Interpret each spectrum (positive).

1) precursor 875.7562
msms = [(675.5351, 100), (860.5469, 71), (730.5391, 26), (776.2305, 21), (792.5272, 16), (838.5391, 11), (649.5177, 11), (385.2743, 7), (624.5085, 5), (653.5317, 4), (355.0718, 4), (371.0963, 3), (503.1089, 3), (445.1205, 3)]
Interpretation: A weak lead: PC O-42:1, C50H100NO7P, [M+NH4]+. Some main peaks are unassigned, so the spectrum may be mixed. Eluted at 5.5 min.

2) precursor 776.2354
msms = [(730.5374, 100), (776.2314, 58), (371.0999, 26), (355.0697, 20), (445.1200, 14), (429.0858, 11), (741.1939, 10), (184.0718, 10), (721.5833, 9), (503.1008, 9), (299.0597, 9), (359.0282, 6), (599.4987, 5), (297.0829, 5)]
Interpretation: Reads as siloxane background ion. A better scan would help confirm this. Eluted at 5.5 min.

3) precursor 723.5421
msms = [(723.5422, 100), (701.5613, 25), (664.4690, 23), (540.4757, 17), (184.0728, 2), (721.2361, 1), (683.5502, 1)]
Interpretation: Tentative composition C39H77N2NaO6P+. Class: Sphingolipids. Eluted at 5.2 min.
Assigned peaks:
664.4690: C36H68NNaO6P+ loss of C3H9N
723.5422: C39H77N2NaO6P+ (precursor)

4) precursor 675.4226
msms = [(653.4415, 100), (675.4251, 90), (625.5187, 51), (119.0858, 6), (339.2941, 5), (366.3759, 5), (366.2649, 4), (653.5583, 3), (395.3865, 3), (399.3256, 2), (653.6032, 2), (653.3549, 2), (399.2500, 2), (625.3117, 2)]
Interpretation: Tentative composition C40H60NaO7+. Another ion of the same compound would help confirm this. Some main peaks are unassigned, so the spectrum may be mixed. Eluted at 5.4 min.

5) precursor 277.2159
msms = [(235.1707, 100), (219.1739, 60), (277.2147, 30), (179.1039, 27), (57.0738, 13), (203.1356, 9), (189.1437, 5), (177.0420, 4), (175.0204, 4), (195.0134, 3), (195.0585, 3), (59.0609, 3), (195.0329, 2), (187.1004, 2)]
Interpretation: Ion C18H29O2+, likely [M+H]+ of C18H28O2; structure open. A better scan would help confirm this. Eluted at 5.3 min.
Assigned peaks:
219.1739: C15H23O+ loss of C3H6O
235.1707: C15H23O2+ loss of C3H6
277.2147: C18H29O2+ (precursor)

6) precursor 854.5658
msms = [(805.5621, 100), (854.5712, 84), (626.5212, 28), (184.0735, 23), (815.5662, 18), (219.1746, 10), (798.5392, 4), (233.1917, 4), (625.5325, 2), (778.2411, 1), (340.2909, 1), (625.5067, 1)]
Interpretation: Tentative composition C50H81NO8P+. A better scan would help confirm this. Eluted at 5.5 min.

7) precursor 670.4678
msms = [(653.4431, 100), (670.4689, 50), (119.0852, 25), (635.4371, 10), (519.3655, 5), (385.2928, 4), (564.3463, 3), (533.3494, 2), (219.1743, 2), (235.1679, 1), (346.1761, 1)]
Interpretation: Ion C40H64NO7+, likely [M+NH4]+ of C40H60O7; structure open. Eluted at 5.3 min.
Assigned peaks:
119.0852: C9H11+
519.3655: C31H51O6+
653.4431: C40H61O7+ loss of NH3
670.4689: C40H64NO7+ (precursor)
Possible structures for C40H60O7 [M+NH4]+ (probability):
CCCCCCCCCCCCCCCCCC(=O)OCC(O)C1OC(c2ccc(C)cc2)OC2COC(c3ccc(C)cc3)OC21 (30%)
CCCCCCCCCCCCCCCCCC(=O)OCC(O)C1OC(c2ccc(C)c(C)c2)OC2COC(c3ccccc3)OC21 (in silico) (3%)
CCCCCCCCCCCCCCCC(=O)OCC(O)C1OC(c2ccc(CC)cc2)OC2COC(c3ccc(CC)cc3)OC21 (in silico) (3%)
none of these (64%)

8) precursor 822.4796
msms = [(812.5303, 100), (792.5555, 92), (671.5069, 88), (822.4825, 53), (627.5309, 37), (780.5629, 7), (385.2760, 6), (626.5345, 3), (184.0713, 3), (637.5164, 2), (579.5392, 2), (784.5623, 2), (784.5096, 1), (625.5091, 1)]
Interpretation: Tentative composition C48H69KN3O6+. Another ion of the same compound would help confirm this. Some main peaks are unassigned, so the spectrum may be mixed. Eluted at 5.7 min.

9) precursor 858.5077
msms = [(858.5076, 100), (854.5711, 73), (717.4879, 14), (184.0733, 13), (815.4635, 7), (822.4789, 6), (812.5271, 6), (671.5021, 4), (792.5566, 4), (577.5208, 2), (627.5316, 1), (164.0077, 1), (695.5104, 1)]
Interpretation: Tentative composition C49H74NNaO8P+. Eluted at 5.7 min.

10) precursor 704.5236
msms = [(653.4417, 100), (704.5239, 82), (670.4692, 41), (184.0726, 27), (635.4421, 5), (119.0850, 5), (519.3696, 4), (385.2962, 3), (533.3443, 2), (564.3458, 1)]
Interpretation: Composition C38H75NO8P+; not identified further. A better scan would help confirm this. Some main peaks are unassigned, so the spectrum may be mixed. Eluted at 5.3 min.

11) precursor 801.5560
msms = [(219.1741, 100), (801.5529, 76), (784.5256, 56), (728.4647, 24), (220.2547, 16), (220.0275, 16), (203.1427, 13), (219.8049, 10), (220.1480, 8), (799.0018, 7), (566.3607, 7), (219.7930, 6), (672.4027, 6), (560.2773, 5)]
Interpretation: [M+NH4]+ of C48H69N3O6; best candidate, uncertain: Irganox 3114, CC(C)(C)c1cc(Cn2c(=O)n(Cc3cc(C(C)(C)C)c(O)c(C(C)(C)C)c3)c(=O)n(Cc3cc(C(C)(C)C)c(O)c(C(C)(C)C)c3)c2=O)cc(C(C)(C)C)c1O. Class: Benzene and substituted derivatives. Eluted at 5.6 min.
Assigned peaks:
203.1427: C14H19O+
219.1741: C15H23O+
560.2773: C32H38N3O6+
672.4027: C40H54N3O6+
728.4647: C44H62N3O6+ loss of C4H11N
784.5256: C48H70N3O6+ loss of NH3
801.5529: C48H73N4O6+ (precursor)
Possible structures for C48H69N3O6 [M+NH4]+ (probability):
Irganox 3114, CC(C)(C)c1cc(Cn2c(=O)n(Cc3cc(C(C)(C)C)c(O)c(C(C)(C)C)c3)c(=O)n(Cc3cc(C(C)(C)C)c(O)c(C(C)(C)C)c3)c2=O)cc(C(C)(C)C)c1O (66%)
none of these (34%)

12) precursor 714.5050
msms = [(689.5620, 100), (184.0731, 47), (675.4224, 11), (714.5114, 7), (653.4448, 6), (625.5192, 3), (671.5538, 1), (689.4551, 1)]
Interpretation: Tentative composition C39H73NO8P+. Some main peaks are unassigned, so the spectrum may be mixed. Eluted at 5.4 min.

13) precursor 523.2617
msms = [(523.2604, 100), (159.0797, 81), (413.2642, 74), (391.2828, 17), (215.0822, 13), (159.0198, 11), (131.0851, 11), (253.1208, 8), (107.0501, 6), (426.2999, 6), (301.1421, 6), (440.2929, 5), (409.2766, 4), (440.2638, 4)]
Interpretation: Small ions: 131.0851 C10H11+, 107.0501 C7H7O+. Candidate ion formulas, none certain: C21H39N4O11+ (89% of fragment height). Eluted at 5.3 min.

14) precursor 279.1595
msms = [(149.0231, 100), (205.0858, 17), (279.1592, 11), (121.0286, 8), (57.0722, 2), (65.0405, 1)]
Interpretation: [M+H]+ of C16H22O4; a weak lead is Dibutyl phthalate, CCCCOC(=O)c1ccccc1C(=O)OCCCC or something close to it. Class: Benzene and substituted derivatives. Eluted at 5.2 min.
Assigned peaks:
121.0286: C7H5O2+
149.0231: C8H5O3+
205.0858: C12H13O3+ loss of C4H10O
279.1592: C16H23O4+ (precursor)
Possible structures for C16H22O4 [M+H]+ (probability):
Octyl hydrogen phthalate, CCCCCCCCOC(=O)c1ccccc1C(=O)O (30%)
Dibutyl phthalate, CCCCOC(=O)c1ccccc1C(=O)OCCCC (11%)
Diisobutyl phthalate, CC(C)COC(=O)c1ccccc1C(=O)OCC(C)C (6%)
Butyl isobutyl phthalate, CCCCOC(=O)c1ccccc1C(=O)OCC(C)C (4%)
none of these (49%)

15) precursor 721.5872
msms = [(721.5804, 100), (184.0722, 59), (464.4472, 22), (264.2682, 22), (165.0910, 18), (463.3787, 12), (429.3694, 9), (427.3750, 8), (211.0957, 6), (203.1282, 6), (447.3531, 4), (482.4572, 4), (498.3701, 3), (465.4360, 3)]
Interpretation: A weak lead: SM 34:0;O3, C39H81N2O7P, [M+H]+. Eluted at 5.5 min.
Assigned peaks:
165.0910: C10H13O2+
184.0722: C5H15NO4P+
203.1282: C10H19O4+
211.0957: C11H15O4+
264.2682: C18H34N+
427.3750: C26H51O4+
429.3694: C24H49N2O4+
464.4472: C30H58NO2+
482.4572: C30H60NO3+
721.5804: C39H82N2O7P+ (precursor)

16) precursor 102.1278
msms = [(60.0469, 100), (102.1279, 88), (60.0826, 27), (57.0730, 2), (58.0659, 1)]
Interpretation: Tentative composition C6H16N+. Some main peaks are unassigned, so the spectrum may be mixed. Eluted at 5.2 min.

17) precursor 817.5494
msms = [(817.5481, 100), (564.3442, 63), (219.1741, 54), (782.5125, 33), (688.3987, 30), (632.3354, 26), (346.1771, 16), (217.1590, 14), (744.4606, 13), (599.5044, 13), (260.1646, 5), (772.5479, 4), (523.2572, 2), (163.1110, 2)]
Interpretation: Ion C48H73N4O7+, likely [M+NH4]+ of C48H69N3O7; structure open. Class: Benzene and substituted derivatives. Eluted at 5.3 min.
Assigned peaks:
217.1590: C15H21O+
219.1741: C15H23O+
260.1646: C16H22NO2+
564.3442: C33H46N3O5+
632.3354: C36H46N3O7+
688.3987: C40H54N3O7+
744.4606: C44H62N3O7+ loss of C4H11N
782.5125: C48H68N3O6+ loss of H2O + NH3
817.5481: C48H73N4O7+ (precursor)
Possible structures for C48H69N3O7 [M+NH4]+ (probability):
CC(C)(C)c1cc(Cn2c(=O)n(Cc3cc(C(C)(C)C)c(O)c(C(C)(C)C)c3)c(=O)n(C(O)c3cc(C(C)(C)C)c(O)c(C(C)(C)C)c3)c2=O)cc(C(C)(C)C)c1O (in silico) (12%)
CC(C)(C)c1cc(Cn2c(=O)n(Cc3cc(C(C)(C)C)c(O)c(C(C)(C)C)c3)c(=O)n(Cc3cc(C(C)(C)C)c(O)c(C(C)(C)CO)c3)c2=O)cc(C(C)(C)C)c1O (in silico) (4%)
none of these (84%)

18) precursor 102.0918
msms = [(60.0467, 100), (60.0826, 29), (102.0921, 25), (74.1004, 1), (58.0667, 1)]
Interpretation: Tentative composition C5H12NO+. Some main peaks are unassigned, so the spectrum may be mixed. Eluted at 5.5 min.

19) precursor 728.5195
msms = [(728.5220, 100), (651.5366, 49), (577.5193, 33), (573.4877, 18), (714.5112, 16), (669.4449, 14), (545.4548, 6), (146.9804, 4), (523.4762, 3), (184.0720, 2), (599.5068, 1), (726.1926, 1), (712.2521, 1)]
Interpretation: Mass differences fit C3H9N to 669.4449. Candidate ion formulas, none certain: C38H76NNaO8P+ (95% of fragment height). Eluted at 5.8 min.

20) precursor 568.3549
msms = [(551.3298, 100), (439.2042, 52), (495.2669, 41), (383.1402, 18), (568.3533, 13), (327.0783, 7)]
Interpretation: Ion C34H51NO4P+, likely [M+NH4]+ of C34H47O4P; structure open. Eluted at 5.6 min.
Assigned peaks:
327.0783: C18H16O4P+
383.1402: C22H24O4P+
439.2042: C26H32O4P+
495.2669: C30H40O4P+ loss of C4H11N
551.3298: C34H48O4P+ loss of NH3
568.3533: C34H51NO4P+ (precursor)
Possible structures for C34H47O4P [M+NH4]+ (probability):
bis(2,4-ditert-butylphenyl) phenyl phosphate, CC(C)(C)c1ccc(OP(=O)(Oc2ccccc2)Oc2ccc(C(C)(C)C)cc2C(C)(C)C)c(C(C)(C)C)c1 (22%)
CC(C)(C)c1ccc(OP(=O)(Oc2ccc(C(C)(C)C)cc2)Oc2ccc(C(C)(C)C)cc2C(C)(C)C)cc1 (in silico) (12%)
none of these (66%)

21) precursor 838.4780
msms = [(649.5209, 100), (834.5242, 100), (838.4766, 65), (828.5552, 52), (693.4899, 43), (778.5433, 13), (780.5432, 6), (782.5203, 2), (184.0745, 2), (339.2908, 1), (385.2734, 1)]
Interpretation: Tentative composition C48H69KN3O7+. Another ion of the same compound would help confirm this. Eluted at 5.3 min.

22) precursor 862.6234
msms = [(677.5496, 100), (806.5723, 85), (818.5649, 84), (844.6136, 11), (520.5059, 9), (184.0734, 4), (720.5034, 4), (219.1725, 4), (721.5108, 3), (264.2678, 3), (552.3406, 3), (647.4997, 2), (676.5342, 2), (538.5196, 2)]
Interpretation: Composition C46H88NO13+; not identified further. A better scan would help confirm this. Eluted at 5.9 min.

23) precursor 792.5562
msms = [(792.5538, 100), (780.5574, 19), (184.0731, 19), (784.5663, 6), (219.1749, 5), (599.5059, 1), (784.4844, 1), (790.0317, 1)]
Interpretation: Tentative composition C45H79NO8P+. A better scan would help confirm this. Eluted at 5.7 min.
Assigned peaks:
184.0731: C5H15NO4P+
219.1749: C15H23O+
792.5538: C45H79NO8P+ (precursor)

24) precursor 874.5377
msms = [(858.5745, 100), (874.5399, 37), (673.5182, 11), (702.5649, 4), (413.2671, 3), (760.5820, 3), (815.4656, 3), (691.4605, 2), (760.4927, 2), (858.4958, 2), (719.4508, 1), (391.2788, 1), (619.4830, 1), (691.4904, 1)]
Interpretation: Tentative composition C43H82NNaO13P+. Another ion of the same compound would help confirm this. Some main peaks are unassigned, so the spectrum may be mixed. Eluted at 5.2 min.

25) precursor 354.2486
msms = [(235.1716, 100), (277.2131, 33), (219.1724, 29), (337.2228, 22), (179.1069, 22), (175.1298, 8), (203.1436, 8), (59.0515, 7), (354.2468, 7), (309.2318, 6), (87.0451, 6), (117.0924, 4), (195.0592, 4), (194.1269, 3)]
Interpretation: Tentative composition C16H36NO7+. The call may need more than this one scan. Some main peaks are unassigned, so the spectrum may be mixed. Eluted at 5.3 min.

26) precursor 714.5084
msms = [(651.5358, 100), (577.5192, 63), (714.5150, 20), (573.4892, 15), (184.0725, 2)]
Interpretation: Tentative composition C39H73NO8P+. Some main peaks are unassigned, so the spectrum may be mixed. Eluted at 5.8 min.

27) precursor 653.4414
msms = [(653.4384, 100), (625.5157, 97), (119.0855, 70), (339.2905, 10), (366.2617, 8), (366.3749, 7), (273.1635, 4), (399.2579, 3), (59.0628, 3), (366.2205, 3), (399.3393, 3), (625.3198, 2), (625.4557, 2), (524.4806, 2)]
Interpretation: Tentative composition C40H61O7+. Another ion of the same compound would help confirm this. Eluted at 5.4 min.

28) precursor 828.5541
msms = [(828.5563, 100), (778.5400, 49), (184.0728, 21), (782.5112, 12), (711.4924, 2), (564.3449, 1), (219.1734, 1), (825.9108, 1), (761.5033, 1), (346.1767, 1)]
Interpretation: Ion C48H79NO8P+, likely [M+H]+ of C48H78NO8P; structure open. Eluted at 5.3 min.
Assigned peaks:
184.0728: C5H15NO4P+
778.5400: C44H77NO8P+ loss of C4H2
782.5112: C46H73NO7P+ loss of C2H6O
828.5563: C48H79NO8P+ (precursor)

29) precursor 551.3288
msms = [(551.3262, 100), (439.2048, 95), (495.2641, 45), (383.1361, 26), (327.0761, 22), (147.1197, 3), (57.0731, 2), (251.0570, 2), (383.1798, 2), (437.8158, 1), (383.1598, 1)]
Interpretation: [M+H]+ of C34H47O4P; best candidate, uncertain: bis(2,4-ditert-butylphenyl) phenyl phosphate, CC(C)(C)c1ccc(OP(=O)(Oc2ccccc2)Oc2ccc(C(C)(C)C)cc2C(C)(C)C)c(C(C)(C)C)c1. Class: Organic phosphoric acids and derivatives. Eluted at 5.6 min.
Assigned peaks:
327.0761: C18H16O4P+
439.2048: C26H32O4P+
495.2641: C30H40O4P+ loss of C4H8
551.3262: C34H48O4P+ (precursor)
Possible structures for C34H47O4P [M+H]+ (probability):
bis(2,4-ditert-butylphenyl) phenyl phosphate, CC(C)(C)c1ccc(OP(=O)(Oc2ccccc2)Oc2ccc(C(C)(C)C)cc2C(C)(C)C)c(C(C)(C)C)c1 (55%)
none of these (45%)

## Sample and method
Method: QTOF positive mode
Run type: pooled QC
Title: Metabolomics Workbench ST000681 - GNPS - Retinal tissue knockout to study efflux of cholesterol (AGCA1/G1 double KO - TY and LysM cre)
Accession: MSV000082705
